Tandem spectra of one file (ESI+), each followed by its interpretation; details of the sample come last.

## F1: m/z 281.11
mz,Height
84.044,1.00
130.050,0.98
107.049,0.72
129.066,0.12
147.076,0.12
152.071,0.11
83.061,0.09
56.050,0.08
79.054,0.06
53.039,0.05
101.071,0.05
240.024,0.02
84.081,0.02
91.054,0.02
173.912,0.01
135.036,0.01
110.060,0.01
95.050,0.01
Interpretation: By mass alone: 147.076 C5H11N2O3+, 130.050 C5H8NO3+, 129.066 C5H9N2O2+, 107.049 C7H7O+, 101.071 C4H9N2O+, 84.044 C4H6NO+, 83.061 C4H7N2+, 79.054 C6H7+, 56.050 C3H6N+, 53.039 C4H5+. RT = 8.5 min

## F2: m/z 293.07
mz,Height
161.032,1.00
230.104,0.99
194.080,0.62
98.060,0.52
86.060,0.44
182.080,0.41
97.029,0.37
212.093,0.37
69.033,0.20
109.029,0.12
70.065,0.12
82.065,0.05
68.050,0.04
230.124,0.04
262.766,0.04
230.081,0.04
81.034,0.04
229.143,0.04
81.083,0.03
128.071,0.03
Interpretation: By mass alone: 109.029 C6H5O2+, 98.060 C5H8NO+, 97.029 C5H5O2+, 86.060 C4H8NO+, 70.065 C4H8N+, 69.033 C4H5O+. RT = 8.6 min

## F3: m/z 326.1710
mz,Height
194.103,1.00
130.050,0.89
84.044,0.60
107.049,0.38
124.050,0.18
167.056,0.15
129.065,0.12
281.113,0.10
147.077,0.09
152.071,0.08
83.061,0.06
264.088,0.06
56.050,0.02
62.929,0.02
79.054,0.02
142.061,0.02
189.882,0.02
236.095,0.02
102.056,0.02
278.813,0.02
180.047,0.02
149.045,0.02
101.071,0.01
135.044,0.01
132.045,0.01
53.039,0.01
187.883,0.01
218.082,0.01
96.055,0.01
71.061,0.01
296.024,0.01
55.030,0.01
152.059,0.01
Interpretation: By mass alone: 152.071 C8H10NO2+, 147.077 C5H11N2O3+, 130.050 C5H8NO3+, 129.065 C5H9N2O2+, 107.049 C7H7O+, 84.044 C4H6NO+, 83.061 C4H7N2+. RT = 8.5 min

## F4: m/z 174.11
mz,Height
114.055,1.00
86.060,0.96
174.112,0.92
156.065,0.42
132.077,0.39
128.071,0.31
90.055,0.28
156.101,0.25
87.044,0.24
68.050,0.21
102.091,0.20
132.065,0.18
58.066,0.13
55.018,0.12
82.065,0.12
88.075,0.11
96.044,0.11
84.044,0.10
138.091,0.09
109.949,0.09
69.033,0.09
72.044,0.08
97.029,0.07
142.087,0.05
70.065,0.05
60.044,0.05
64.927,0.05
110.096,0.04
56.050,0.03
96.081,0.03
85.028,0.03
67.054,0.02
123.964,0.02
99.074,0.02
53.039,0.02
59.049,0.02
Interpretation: By mass alone: 114.055 C5H8NO2+, 102.091 C5H12NO+. RT = 8.5 min

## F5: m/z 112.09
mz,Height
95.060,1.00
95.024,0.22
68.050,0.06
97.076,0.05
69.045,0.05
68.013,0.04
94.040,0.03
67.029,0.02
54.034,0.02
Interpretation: Unknown. RT = 8.5 min

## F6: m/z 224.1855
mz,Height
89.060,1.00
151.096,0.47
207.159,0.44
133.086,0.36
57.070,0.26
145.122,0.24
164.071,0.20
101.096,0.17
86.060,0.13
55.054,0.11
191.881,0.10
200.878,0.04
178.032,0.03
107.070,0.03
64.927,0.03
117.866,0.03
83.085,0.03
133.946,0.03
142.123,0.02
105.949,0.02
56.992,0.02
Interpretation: Unknown. RT = 8.5 min

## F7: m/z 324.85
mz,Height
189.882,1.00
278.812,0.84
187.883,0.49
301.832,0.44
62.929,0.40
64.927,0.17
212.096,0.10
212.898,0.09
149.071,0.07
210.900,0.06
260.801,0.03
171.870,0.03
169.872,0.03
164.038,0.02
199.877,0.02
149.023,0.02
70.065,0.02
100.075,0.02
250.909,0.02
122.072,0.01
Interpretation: Reads as inorganic or metal-containing ion. RT = 8.5 min

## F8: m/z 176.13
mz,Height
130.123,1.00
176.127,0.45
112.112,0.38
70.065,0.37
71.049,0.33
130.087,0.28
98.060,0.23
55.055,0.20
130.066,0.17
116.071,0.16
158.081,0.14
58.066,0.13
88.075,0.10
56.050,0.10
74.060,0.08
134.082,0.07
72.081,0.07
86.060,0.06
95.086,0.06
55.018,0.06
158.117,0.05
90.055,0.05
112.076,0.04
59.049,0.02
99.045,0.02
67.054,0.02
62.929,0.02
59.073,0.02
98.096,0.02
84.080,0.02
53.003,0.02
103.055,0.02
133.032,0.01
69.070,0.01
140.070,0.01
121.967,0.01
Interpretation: By mass alone: 134.082 C5H12NO3+, 130.087 C6H12NO2+, 116.071 C5H10NO2+, 112.112 C7H14N+, 86.060 C4H8NO+, 74.060 C3H8NO+, 72.081 C4H10N+, 71.049 C4H7O+, 70.065 C4H8N+, 58.066 C3H8N+, 56.050 C3H6N+. RT = 8.6 min

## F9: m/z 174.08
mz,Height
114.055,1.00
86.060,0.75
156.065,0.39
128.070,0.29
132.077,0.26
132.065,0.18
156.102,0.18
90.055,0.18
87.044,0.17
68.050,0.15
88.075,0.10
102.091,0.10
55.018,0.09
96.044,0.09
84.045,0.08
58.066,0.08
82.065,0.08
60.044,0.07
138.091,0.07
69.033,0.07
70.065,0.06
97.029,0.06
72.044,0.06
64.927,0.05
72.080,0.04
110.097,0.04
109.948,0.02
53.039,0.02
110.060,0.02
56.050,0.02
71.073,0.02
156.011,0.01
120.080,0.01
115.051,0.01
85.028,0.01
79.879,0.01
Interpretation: By mass alone: 102.091 C5H12NO+, 82.065 C5H8N+, 70.065 C4H8N+, 68.050 C4H6N+, 58.066 C3H8N+. RT = 8.6 min

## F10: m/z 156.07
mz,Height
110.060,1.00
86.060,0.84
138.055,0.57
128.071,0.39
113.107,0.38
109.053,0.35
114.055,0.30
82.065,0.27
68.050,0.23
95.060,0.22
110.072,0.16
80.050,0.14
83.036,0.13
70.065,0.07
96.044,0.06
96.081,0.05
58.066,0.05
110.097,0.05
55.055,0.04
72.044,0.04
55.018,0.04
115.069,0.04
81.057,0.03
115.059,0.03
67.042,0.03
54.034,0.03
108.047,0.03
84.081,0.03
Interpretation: By mass alone: 96.081 C6H10N+, 95.060 C5H7N2+, 82.065 C5H8N+, 80.050 C5H6N+. RT = 8.6 min

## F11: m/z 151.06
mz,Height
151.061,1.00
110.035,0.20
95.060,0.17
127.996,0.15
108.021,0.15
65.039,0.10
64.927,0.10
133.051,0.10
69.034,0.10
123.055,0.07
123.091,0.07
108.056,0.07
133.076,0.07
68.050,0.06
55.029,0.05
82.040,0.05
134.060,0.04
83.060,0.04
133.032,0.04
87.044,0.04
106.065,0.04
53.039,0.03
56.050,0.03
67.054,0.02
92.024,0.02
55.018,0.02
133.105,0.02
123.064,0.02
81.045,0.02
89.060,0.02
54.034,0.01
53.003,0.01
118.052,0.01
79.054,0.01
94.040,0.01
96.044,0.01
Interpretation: By mass alone: 133.051 C6H5N4+, 110.035 C4H4N3O+, 108.056 C5H6N3+, 96.044 C5H6NO+, 95.060 C5H7N2+, 94.040 C4H4N3+, 89.060 C4H9O2+, 87.044 C4H7O2+, 83.060 C4H7N2+, 82.040 C3H4N3+, 81.045 C4H5N2+, 68.050 C4H6N+, 56.050 C3H6N+, 55.029 C2H3N2+, 54.034 C3H4N+. RT = 8.5 min

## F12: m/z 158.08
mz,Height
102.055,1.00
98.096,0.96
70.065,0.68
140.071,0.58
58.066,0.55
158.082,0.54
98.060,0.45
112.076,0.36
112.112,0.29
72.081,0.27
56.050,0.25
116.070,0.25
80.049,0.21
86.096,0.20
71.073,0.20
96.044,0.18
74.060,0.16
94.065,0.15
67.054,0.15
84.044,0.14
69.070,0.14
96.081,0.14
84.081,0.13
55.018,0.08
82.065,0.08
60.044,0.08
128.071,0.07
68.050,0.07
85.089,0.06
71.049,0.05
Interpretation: By mass alone: 112.076 C6H10NO+, 102.055 C4H8NO2+, 98.096 C6H12N+, 98.060 C5H8NO+, 96.081 C6H10N+, 96.044 C5H6NO+, 94.065 C6H8N+, 86.096 C5H12N+, 84.081 C5H10N+, 84.044 C4H6NO+, 82.065 C5H8N+, 80.049 C5H6N+, 74.060 C3H8NO+, 72.081 C4H10N+, 70.065 C4H8N+, 69.070 C5H9+, 68.050 C4H6N+, 67.054 C5H7+, 60.044 C2H6NO+, 56.050 C3H6N+, 55.018 C3H3O+. RT = 8.5 min

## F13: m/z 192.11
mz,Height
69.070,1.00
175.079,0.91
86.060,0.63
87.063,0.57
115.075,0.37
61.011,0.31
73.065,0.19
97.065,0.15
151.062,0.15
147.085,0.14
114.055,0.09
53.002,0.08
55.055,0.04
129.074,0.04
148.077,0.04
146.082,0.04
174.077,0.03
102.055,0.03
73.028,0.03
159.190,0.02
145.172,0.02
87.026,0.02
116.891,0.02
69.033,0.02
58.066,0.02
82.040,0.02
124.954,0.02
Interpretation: By mass alone: 115.075 C6H11O2+, 97.065 C6H9O+, 86.060 C4H8NO+, 73.065 C4H9O+, 69.070 C5H9+. RT = 8.6 min

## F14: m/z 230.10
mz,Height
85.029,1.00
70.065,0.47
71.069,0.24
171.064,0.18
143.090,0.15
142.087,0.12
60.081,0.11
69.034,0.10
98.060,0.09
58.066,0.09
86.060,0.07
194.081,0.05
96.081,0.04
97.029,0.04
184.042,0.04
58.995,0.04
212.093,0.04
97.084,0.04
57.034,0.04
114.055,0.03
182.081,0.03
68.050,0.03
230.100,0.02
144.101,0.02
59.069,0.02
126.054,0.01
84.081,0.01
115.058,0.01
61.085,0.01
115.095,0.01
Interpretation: By mass alone: 86.060 C4H8NO+, 70.065 C4H8N+, 60.081 C3H10N+, 58.066 C3H8N+. RT = 8.6 min

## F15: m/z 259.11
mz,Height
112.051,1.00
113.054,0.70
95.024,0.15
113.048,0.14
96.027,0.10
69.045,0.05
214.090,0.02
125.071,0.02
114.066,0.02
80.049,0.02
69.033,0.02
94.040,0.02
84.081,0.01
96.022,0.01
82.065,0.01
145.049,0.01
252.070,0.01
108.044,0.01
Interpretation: By mass alone: 95.024 C4H3N2O+. RT = 8.5 min

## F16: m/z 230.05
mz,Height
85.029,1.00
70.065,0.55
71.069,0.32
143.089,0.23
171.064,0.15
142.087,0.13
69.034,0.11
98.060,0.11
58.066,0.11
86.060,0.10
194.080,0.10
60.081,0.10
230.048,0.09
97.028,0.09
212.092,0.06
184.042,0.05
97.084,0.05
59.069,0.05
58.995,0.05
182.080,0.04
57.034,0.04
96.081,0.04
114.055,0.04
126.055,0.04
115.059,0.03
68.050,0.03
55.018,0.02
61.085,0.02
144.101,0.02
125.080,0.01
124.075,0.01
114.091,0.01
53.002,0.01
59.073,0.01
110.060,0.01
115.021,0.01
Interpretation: By mass alone: 142.087 C7H12NO2+, 98.060 C5H8NO+, 97.028 C5H5O2+, 86.060 C4H8NO+, 85.029 C4H5O2+, 70.065 C4H8N+, 69.034 C4H5O+, 60.081 C3H10N+, 58.066 C3H8N+. RT = 8.5 min

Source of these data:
Sample origin: Homo sapiens
Acquired on: Q Exactive
Preparation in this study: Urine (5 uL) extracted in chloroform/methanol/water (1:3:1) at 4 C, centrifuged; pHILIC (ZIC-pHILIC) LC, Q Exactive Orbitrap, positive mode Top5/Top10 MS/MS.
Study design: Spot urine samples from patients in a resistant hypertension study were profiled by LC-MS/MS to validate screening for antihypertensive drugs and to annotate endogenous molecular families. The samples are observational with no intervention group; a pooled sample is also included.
Material: urine
Clinical group: resistant hypertension patients
Extract: chloroform/methanol/water (1:3:1)
Smoking: NonSmoker
Method: pHILIC, Q Exactive, positive mode MS/MS
Dataset: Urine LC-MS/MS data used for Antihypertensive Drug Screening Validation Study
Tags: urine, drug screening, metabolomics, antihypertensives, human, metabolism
